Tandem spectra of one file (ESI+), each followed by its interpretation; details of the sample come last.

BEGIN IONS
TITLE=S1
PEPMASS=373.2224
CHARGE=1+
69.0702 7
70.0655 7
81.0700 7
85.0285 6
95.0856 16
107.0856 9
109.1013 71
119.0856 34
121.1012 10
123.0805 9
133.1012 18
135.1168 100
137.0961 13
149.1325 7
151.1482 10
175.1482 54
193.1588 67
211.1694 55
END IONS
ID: Likely formula C19H32O7 ([M+H]+, ion C19H33O7+). Likely class: Fatty Acyls. Confidence 0.98. RT 164 s.
Fragment ions: 211.1694 = C13H23O2+; 193.1588 = C13H21O+; 175.1482 = C13H19+; 151.1482 = C11H19+; 149.1325 = C11H17+; 137.0961 = C9H13O+; 119.0856 = C9H11+; 109.1013 = C8H13+; 107.0856 = C8H11+; 95.0856 = C7H11+; 85.0285 = C4H5O2+; 81.0700 = C6H9+; 69.0702 = C5H9+
Chance of each structure for C19H32O7 [M+H]+: CC1=CC(=O)CC(C)(C)C1CCC(C)OC1OC(CO)C(O)C(O)C1O (0.12); other (0.88)

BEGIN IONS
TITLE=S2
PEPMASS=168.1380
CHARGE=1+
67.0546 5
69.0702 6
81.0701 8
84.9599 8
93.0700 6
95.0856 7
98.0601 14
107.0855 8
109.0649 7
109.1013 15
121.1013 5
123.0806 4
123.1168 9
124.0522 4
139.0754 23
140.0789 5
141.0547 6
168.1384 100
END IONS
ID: Likely formula C10H17NO ([M+H]+, ion C10H18NO+). Confidence 0.72. RT 165 s.
Fragment ions: 168.1384 = C10H18NO+ (precursor); 123.1168 = C9H15+ (CH3NO lost); 109.1013 = C8H13+ (C2H5NO lost); 109.0649 = C7H9O+ (C3H9N lost); 107.0855 = C8H11+ (C2H7NO lost); 98.0601 = C5H8NO+ (C5H10 lost); 95.0856 = C7H11+ (C3H7NO lost); 93.0700 = C7H9+ (C3H9NO lost); 81.0701 = C6H9+ (C4H9NO lost); 69.0702 = C5H9+ (C5H9NO lost); 67.0546 = C5H7+
Chance of each structure for C10H17NO [M+H]+: 1,8,8-trimethyl-3-azabicyclo[3.2.1]octan-2-one, CC12CCC(CNC1=O)C2(C)C (0.10); 5-methyl-5-(4-methylpent-3-enyl)-4H-1,2-oxazole, CC(C)=CCCC1(C)CC=NO1 (0.09); other (0.81)

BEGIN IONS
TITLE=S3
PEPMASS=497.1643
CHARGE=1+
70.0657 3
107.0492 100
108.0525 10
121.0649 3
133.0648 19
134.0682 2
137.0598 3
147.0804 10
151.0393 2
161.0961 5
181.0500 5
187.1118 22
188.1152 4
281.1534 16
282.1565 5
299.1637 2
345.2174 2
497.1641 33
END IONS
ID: Likely formula C21H30O12 ([M+Na]+, ion C21H30NaO12+). This scan alone may not settle the call. Confidence 0.85. RT 167 s.
Fragment ions: 497.1641 = C21H30NaO12+ (precursor); 281.1534 = C19H21O2+; 187.1118 = C13H15O+; 181.0500 = C9H9O4+; 161.0961 = C11H13O+; 147.0804 = C10H11O+; 133.0648 = C9H9O+; 107.0492 = C7H7O+

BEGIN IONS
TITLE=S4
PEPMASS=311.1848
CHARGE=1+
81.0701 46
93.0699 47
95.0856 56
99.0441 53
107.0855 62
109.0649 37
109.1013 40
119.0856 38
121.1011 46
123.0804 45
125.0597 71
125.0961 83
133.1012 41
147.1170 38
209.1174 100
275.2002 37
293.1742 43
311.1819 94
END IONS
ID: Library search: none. Formula: undetermined. Neutral losses: H2O to 293.1742. Fragments with one fitting formula: 119.0856 C9H11+, 109.1013 C8H13+, 107.0855 C8H11+, 95.0856 C7H11+, 93.0699 C7H9+, 81.0701 C6H9+. RT 167 s.

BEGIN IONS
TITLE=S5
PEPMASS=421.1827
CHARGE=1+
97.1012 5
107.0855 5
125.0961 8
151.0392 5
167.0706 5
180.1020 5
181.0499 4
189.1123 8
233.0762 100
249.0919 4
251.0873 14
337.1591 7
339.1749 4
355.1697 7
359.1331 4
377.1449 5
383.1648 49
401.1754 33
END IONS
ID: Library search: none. Formula: undetermined. Neutral losses: HF to 401.1754. Fragments with one fitting formula: 97.1012 C7H13+. RT 167 s.

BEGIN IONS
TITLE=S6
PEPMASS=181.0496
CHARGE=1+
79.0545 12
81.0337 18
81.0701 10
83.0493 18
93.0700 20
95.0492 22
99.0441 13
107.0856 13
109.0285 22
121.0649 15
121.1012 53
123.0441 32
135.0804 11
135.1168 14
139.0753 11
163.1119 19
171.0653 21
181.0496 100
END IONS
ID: Ion formula C9H9O4+; adduct and structure open. This scan alone may not settle the call. Confidence 0.96. RT 168 s.
Fragment ions: 181.0496 = C9H9O4+ (precursor); 123.0441 = C7H7O2+ (C2H2O2 lost); 109.0285 = C6H5O2+ (C3H4O2 lost); 99.0441 = C5H7O2+ (C4H2O2 lost); 95.0492 = C6H7O+ (C3H2O3 lost); 93.0700 = C7H9+ (C2O4 lost); 83.0493 = C5H7O+ (C4H2O3 lost); 81.0701 = C6H9+ (C3O4 lost); 81.0337 = C5H5O+; 79.0545 = C6H7+

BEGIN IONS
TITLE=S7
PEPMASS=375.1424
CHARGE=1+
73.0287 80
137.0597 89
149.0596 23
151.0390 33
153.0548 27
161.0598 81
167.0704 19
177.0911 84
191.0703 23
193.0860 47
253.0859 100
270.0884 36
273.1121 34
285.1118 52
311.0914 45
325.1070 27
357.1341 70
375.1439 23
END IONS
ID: Tentatively COc1cc(C2Oc3c(OC)cc(C(=O)CCO)cc3C2CO)ccc1O or a related isomer (C20H22O7, [M+H]+). Confidence 0.51. RT 169 s.
Fragment ions: 375.1439 = C20H23O7+ (precursor); 357.1341 = C20H21O6+ (H2O lost); 325.1070 = C19H17O5+ (CH6O2 lost); 311.0914 = C18H15O5+ (C2H8O2 lost); 285.1118 = C17H17O4+ (C3H6O3 lost); 273.1121 = C16H17O4+; 270.0884 = C16H14O4+•; 253.0859 = C16H13O3+; 193.0860 = C11H13O3+; 191.0703 = C11H11O3+; 177.0911 = C11H13O2+; 167.0704 = C9H11O3+; 161.0598 = C10H9O2+; 153.0548 = C8H9O3+; 151.0390 = C8H7O3+; 149.0596 = C9H9O2+; 137.0597 = C8H9O2+; 73.0287 = C3H5O2+
Chance of each structure for C20H22O7 [M+H]+: COc1cc(C2Oc3c(OC)cc(C(=O)CCO)cc3C2CO)ccc1O (0.36); other (0.64)

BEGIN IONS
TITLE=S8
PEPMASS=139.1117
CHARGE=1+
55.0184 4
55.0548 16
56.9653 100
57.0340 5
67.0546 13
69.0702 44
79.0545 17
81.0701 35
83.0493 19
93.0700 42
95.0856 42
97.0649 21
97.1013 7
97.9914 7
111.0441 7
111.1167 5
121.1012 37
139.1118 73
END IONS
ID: Ion formula C9H15O+; adduct and structure open. Confidence 1.00. RT 169 s.
Fragment ions: 139.1118 = C9H15O+ (precursor); 111.1167 = C8H15+ (CO lost); 97.1013 = C7H13+ (C2H2O lost); 97.0649 = C6H9O+ (C3H6 lost); 95.0856 = C7H11+ (C2H4O lost); 93.0700 = C7H9+ (C2H6O lost); 83.0493 = C5H7O+ (C4H8 lost); 81.0701 = C6H9+ (C3H6O lost); 79.0545 = C6H7+ (C3H8O lost); 69.0702 = C5H9+ (C4H6O lost); 67.0546 = C5H7+ (C4H8O lost); 57.0340 = C3H5O+ (C6H10 lost); 55.0548 = C4H7+ (C5H8O lost); 55.0184 = C3H3O+ (C6H12 lost)

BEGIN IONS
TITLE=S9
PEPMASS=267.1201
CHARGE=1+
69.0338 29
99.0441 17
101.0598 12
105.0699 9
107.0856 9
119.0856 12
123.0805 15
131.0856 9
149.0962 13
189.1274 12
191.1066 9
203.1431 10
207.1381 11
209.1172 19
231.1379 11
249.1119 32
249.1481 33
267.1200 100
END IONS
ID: Likely formula C12H20O5 ([M+Na]+, ion C12H20NaO5+). This scan alone may not settle the call. Confidence 0.76. RT 172 s.
Fragment ions: 267.1200 = C12H20NaO5+ (precursor); 209.1172 = C12H17O3+ (H3NaO2 lost); 191.1066 = C12H15O2+ (H5NaO3 lost); 149.0962 = C10H13O+; 131.0856 = C10H11+; 119.0856 = C9H11+; 107.0856 = C8H11+; 105.0699 = C8H9+; 101.0598 = C5H9O2+; 99.0441 = C5H7O2+; 69.0338 = C4H5O+

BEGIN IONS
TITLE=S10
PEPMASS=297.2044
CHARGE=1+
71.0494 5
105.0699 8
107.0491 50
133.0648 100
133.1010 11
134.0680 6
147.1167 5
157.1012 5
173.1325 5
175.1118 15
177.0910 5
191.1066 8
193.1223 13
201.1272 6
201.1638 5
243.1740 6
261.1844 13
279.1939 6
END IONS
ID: Best ion formula, uncertain: C17H29O4+. Confidence 0.75. RT 174 s.
Fragment ions: 279.1939 = C17H27O3+ (H2O lost); 261.1844 = C17H25O2+ (2 H2O lost); 243.1740 = C17H23O+ (3 H2O lost); 201.1638 = C15H21+ (C2H8O4 lost); 201.1272 = C14H17O+ (C3H12O3 lost); 193.1223 = C12H17O2+; 157.1012 = C12H13+; 133.0648 = C9H9O+; 107.0491 = C7H7O+; 105.0699 = C8H9+; 71.0494 = C4H7O+

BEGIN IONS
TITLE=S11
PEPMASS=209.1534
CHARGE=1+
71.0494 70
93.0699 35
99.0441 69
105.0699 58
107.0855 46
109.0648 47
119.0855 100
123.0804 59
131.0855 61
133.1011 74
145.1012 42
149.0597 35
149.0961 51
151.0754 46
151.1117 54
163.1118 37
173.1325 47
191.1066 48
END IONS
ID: Likely formula C13H20O2 ([M+H]+, ion C13H21O2+). Confidence 0.82. RT 174 s.
Fragment ions: 173.1325 = C13H17+ (2 H2O lost); 163.1118 = C11H15O+ (C2H6O lost); 151.1117 = C10H15O+ (C3H6O lost); 151.0754 = C9H11O2+ (C4H10 lost); 149.0961 = C10H13O+ (C3H8O lost); 131.0855 = C10H11+ (C3H10O2 lost); 119.0855 = C9H11+ (C4H10O2 lost); 109.0648 = C7H9O+; 107.0855 = C8H11+; 105.0699 = C8H9+; 99.0441 = C5H7O2+; 93.0699 = C7H9+; 71.0494 = C4H7O+
Chance of each structure for C13H20O2 [M+H]+: CC(=O)C=CC12OC1(C)CCCC2(C)C (0.04); CC(=O)C=CC1C(C)=CC(O)CC1(C)C (0.04); CC(=O)C=CC1C(C)=CCC(O)C1(C)C (0.03); other (0.89)

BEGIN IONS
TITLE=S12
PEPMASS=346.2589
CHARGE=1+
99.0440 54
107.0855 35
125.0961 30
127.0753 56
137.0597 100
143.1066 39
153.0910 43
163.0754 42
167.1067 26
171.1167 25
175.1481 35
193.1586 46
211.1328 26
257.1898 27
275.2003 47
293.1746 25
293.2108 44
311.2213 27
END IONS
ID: Likely formula C18H32O5 ([M+NH4]+, ion C18H36NO5+). Confidence 0.88. RT 175 s.
Fragment ions: 311.2213 = C18H31O4+ (H2O + NH3 lost); 293.2108 = C18H29O3+ (2 H2O + NH3 lost); 275.2003 = C18H27O2+ (H9NO3 lost); 257.1898 = C18H25O+ (H11NO4 lost); 175.1481 = C13H19+; 171.1167 = C13H15+; 167.1067 = C10H15O2+; 163.0754 = C10H11O2+; 153.0910 = C9H13O2+; 143.1066 = C8H15O2+; 137.0597 = C8H9O2+; 127.0753 = C7H11O2+; 107.0855 = C8H11+; 99.0440 = C5H7O2+

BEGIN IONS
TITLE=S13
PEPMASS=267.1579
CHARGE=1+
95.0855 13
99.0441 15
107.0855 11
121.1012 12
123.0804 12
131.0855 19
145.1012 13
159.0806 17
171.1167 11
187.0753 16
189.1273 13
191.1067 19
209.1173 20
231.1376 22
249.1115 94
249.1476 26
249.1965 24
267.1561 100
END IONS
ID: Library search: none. Formula: undetermined. Neutral losses: H2O to 249.1476, 2 H2O to 231.1376. Fragments with one fitting formula: 131.0855 C10H11+, 107.0855 C8H11+, 95.0855 C7H11+. RT 175 s.

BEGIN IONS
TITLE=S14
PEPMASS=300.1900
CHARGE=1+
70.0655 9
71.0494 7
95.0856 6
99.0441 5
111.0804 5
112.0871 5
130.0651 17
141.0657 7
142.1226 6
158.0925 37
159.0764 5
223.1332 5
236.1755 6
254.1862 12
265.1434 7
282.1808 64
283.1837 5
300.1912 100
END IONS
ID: Likely formula C14H25N3O4 ([M+H]+, ion C14H26N3O4+). Confidence 0.73. RT 176 s.
Fragment ions: 300.1912 = C14H26N3O4+ (precursor); 282.1808 = C14H24N3O3+ (H2O lost); 254.1862 = C13H24N3O2+ (CH2O2 lost); 236.1755 = C13H22N3O+ (CH2O2 + H2O lost); 223.1332 = C13H19O3+ (CH7N3O lost); 159.0764 = C6H11N2O3+; 158.0925 = C6H12N3O2+; 142.1226 = C8H16NO+; 141.0657 = C6H9N2O2+; 130.0651 = C9H8N+; 112.0871 = C5H10N3+; 111.0804 = C7H11O+; 99.0441 = C5H7O2+; 95.0856 = C7H11+; 71.0494 = C4H7O+; 70.0655 = C4H8N+

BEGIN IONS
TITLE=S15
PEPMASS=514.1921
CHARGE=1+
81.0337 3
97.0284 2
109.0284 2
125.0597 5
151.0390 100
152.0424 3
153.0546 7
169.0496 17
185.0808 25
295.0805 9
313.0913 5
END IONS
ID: Tentatively COc1cc(C(=O)OCC2OC(Oc3cc(OC)c(OC)c(OC)c3)C(O)C(O)C2O)ccc1O or a related isomer (C23H28O12, [M+NH4]+). Confidence 0.53. RT 176 s.
Fragment ions: 313.0913 = C14H17O8+; 295.0805 = C14H15O7+; 185.0808 = C9H13O4+; 169.0496 = C8H9O4+; 153.0546 = C8H9O3+; 151.0390 = C8H7O3+; 125.0597 = C7H9O2+
Chance of each structure for C23H28O12 [M+NH4]+: COc1cc(C(=O)OCC2OC(Oc3cc(OC)c(OC)c(OC)c3)C(O)C(O)C2O)ccc1O (0.30); other (0.70)

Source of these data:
Organism: Homo sapiens
Acquired on: Q Exactive
Preparation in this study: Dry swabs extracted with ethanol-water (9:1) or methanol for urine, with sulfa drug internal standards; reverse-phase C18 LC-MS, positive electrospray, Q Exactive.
Sample metadata: clinical group: healthy; extract: ethanol-water (9:1); method: C18 positive ESI, Q Exactive; material: feces
Data set: Amerindians UrbanizationGradient
Keywords: feces, urine, skin, urban
MassIVE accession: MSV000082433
